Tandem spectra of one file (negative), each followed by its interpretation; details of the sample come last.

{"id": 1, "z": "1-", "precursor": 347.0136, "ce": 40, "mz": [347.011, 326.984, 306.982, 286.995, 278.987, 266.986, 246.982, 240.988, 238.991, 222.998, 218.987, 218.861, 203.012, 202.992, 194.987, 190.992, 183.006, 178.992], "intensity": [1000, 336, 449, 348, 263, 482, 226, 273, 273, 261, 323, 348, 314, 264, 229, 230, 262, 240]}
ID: Reads as metal adduct ion. This scan alone may not settle the call. The spectrum may be mixed. RT = 358 s

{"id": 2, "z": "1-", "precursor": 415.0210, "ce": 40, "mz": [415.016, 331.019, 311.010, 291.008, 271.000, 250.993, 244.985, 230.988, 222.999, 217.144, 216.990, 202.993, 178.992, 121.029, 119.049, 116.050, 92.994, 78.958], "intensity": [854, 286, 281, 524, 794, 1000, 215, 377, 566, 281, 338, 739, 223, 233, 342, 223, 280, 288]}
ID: Candidate ion formulas, none certain: C11H16N2O11PS-, score 0.41. The spectrum may be mixed. RT = 356 s

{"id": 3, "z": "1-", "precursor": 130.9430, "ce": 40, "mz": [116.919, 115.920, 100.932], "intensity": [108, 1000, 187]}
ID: Reads as inorganic or metal-containing ion. RT = 354 s

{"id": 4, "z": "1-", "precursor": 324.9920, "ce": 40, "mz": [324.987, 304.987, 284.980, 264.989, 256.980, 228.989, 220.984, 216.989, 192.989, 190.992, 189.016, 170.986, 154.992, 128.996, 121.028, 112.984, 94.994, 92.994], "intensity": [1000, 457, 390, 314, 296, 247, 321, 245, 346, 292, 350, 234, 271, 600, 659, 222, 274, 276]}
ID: Reads as metal adduct ion. This scan alone may not settle the call. RT = 356 s

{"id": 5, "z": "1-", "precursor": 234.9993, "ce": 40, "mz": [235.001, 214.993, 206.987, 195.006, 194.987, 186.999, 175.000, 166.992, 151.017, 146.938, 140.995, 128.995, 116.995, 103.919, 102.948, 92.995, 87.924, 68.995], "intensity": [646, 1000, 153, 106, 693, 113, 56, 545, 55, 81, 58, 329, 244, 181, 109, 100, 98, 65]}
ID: Ion formula probably C7H2F7O-. This ion alone may not settle the call. RT = 358 s.
Annotated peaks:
- 68.995 CF3-
- 92.995 C3F3-
- 116.995 C5F3-
- 140.995 C4HF4O-
- 214.993 C7HF6O-
- 235.001 C7H2F7O- (precursor)

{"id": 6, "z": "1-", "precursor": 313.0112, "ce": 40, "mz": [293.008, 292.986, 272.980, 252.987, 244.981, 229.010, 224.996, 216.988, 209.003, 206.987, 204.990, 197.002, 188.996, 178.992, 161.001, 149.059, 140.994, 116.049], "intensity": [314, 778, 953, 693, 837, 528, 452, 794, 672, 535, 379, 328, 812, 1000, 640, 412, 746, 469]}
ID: Reads as metal adduct ion. The spectrum may be mixed. RT = 355 s

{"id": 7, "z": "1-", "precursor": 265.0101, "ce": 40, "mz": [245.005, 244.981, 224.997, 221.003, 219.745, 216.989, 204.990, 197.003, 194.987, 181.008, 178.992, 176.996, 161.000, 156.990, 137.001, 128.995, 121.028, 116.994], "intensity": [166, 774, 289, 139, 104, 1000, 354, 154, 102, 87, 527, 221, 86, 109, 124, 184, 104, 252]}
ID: Ion formula probably C8H4F7O2-. This ion alone may not settle the call. The spectrum may be mixed. RT = 357 s.
Annotated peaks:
- 116.994 C5F3-
- 121.028 C5H4F3-
- 161.000 C7HF4-
- 204.990 C6F7-
- 216.989 C7F7-
- 221.003 C6H3F6O2-
- 245.005 C8H3F6O2-

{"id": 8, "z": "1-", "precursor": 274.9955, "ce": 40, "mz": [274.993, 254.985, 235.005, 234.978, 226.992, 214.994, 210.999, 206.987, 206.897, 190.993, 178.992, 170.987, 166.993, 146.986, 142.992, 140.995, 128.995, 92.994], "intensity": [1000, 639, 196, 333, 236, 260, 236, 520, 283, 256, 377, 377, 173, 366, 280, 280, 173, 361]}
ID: Ion formula probably C9H2F7O2-. RT = 353 s.
Annotated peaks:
- 92.994 C3F3-
- 254.985 C9HF6O2-
- 274.993 C9H2F7O2- (precursor)

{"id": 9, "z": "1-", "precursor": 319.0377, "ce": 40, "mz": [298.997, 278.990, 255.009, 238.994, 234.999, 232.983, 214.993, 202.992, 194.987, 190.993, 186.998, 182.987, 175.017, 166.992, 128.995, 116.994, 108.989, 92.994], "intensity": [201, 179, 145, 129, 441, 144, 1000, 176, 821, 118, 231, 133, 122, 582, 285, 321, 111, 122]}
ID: Candidate ion formulas, none certain: C12H16O6PS-, score 0.16. The spectrum may be mixed. RT = 354 s

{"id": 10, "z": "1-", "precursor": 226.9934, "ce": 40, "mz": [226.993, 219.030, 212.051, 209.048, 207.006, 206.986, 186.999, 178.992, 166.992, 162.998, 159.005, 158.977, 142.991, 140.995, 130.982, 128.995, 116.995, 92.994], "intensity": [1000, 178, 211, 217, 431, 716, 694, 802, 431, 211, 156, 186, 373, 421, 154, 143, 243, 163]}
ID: Ion formula probably C5H2F7O2-. The spectrum may be mixed. RT = 355 s.
Annotated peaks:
- 92.994 C3F3-
- 116.995 C5F3-
- 142.991 C4F5-
- 162.998 C4HF6-
- 166.992 C3HF6O-
- 178.992 C4HF6O-
- 206.986 C5HF6O2-
- 226.993 C5H2F7O2- (precursor)

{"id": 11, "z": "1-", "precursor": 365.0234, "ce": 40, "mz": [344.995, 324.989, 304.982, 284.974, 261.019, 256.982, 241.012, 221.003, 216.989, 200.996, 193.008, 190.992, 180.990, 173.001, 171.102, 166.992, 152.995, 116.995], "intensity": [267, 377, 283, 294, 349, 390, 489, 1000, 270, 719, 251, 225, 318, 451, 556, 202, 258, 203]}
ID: Candidate ion formulas, none certain: C10H13N4O7S2-, score 0.12. The spectrum may be mixed. RT = 357 s

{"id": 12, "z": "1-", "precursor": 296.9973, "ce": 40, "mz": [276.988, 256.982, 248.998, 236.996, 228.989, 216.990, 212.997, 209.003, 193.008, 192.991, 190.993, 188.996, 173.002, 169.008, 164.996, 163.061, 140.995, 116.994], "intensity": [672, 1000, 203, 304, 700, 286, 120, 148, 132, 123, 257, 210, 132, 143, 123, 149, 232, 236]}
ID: No confident match or formula. The spectrum may be mixed. RT = 357 s

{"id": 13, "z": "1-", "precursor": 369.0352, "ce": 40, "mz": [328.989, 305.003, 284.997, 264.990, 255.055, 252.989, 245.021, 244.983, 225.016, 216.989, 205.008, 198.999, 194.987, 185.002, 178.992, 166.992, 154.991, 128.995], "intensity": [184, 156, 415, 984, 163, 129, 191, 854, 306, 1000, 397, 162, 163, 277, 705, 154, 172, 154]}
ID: Candidate ion formulas, none certain: C9H13N4O10S-, score 0.08. The spectrum may be mixed. RT = 357 s

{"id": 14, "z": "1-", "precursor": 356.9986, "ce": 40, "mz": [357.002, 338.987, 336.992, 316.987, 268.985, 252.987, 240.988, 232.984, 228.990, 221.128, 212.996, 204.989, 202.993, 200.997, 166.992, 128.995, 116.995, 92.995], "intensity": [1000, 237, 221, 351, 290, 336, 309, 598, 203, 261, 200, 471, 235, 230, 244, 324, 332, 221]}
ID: Mass differences fit H2O to 338.987, HF to 336.992. RT = 356 s

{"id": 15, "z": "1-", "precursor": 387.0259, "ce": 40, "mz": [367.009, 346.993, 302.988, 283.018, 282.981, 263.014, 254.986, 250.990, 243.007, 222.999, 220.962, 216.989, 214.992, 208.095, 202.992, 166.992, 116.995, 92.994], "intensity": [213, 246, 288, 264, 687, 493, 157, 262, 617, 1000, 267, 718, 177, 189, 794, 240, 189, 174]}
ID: Candidate ion formulas, none certain: C15H10F3N2O5S-, score 0.10. The spectrum may be mixed. RT = 357 s

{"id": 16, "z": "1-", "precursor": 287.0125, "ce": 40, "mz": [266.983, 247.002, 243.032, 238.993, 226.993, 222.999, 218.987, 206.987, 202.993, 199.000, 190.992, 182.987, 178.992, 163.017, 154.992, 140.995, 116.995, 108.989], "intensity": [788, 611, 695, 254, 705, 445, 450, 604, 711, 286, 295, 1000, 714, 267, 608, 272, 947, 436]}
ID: Ion formula probably C7H6F7O4-. This ion alone may not settle the call. The spectrum may be mixed. RT = 355 s.
Annotated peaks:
- 108.989 C3F3O-
- 116.995 C5F3-
- 163.017 C4H4F5O-
- 178.992 C4HF6O-
- 190.992 C5HF6O-
- 206.987 C5HF6O2-
- 222.999 C6H2F7O-
- 226.993 C5H2F7O2-
- 238.993 C6H2F7O2-

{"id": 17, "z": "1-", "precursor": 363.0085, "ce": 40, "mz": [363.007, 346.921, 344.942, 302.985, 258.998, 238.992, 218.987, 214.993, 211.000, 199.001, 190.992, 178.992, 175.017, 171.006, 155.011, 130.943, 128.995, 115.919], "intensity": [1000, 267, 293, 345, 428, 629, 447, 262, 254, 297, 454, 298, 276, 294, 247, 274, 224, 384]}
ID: Mass differences fit C2H4O2 to 302.985. Candidate ion formulas, none certain: C17H12ClO5S-, score 0.20. The spectrum may be mixed. RT = 353 s

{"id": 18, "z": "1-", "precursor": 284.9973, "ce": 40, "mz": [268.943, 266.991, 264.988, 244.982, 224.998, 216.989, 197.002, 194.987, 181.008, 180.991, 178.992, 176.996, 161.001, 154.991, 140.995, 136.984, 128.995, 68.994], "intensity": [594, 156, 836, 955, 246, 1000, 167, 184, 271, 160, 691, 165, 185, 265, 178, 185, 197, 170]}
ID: No annotation. The spectrum may be mixed. RT = 355 s

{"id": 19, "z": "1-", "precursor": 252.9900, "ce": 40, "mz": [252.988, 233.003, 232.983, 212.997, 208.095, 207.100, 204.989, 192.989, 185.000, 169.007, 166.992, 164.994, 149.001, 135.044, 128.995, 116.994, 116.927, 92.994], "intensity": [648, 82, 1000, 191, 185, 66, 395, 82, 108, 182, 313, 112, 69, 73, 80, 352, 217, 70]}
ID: Likely copper adduct ion: CuC9H11O3Na-. The spectrum may be mixed. RT = 355 s

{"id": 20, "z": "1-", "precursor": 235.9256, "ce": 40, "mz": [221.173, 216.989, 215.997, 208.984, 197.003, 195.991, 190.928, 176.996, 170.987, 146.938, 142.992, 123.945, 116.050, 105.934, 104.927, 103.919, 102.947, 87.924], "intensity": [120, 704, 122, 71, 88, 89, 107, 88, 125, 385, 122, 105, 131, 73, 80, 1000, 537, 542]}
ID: Reads as inorganic or metal-containing ion. RT = 355 s

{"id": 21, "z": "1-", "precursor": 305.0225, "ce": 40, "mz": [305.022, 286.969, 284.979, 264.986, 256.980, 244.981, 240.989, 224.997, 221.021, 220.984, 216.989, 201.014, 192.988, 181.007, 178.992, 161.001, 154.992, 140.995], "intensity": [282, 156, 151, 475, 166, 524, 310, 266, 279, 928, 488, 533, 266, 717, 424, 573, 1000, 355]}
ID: No annotation. RT = 354 s

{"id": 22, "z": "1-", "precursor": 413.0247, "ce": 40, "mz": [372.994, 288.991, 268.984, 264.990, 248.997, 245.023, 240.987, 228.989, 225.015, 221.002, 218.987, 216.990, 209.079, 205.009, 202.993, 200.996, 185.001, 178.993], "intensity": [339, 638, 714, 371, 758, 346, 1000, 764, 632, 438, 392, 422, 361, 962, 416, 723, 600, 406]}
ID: Candidate ion formulas, none certain: C10H15N4O10P2-, score 0.30; C11H14N2O13P-, score 0.19. The spectrum may be mixed. RT = 358 s

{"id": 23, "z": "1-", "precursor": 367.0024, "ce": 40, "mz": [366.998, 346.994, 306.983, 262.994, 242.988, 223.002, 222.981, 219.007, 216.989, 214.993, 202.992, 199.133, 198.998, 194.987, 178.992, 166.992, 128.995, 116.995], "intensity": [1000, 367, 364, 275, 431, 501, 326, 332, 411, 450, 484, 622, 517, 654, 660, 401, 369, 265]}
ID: Mass differences fit HF to 346.994, C2H4O2 to 306.983. RT = 357 s

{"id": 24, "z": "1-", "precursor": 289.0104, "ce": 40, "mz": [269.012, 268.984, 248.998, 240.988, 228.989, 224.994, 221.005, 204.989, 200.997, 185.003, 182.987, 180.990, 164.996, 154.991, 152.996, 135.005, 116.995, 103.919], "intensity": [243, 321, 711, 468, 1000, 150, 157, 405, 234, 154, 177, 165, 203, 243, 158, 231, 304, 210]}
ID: Mass differences fit C2H4O2 to 228.989. The spectrum may be mixed. RT = 358 s

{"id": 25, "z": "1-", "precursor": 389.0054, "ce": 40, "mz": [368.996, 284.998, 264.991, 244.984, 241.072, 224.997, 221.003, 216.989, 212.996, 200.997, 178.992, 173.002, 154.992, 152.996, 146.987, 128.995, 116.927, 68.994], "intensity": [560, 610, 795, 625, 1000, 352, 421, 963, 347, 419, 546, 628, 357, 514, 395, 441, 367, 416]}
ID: Mass differences fit HF to 368.996. RT = 354 s

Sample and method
Species: Edwardsiella tarda
Mass spectrometer: Agilent 6470A
Preparation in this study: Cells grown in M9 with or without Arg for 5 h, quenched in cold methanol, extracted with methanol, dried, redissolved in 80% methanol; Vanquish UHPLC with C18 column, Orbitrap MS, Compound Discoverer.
Medium: M9 minimal medium
Time: 5 h
Treatment: exogenous L-arginine
Material: Bacterial cells
Strain: ATCC 15947
Study: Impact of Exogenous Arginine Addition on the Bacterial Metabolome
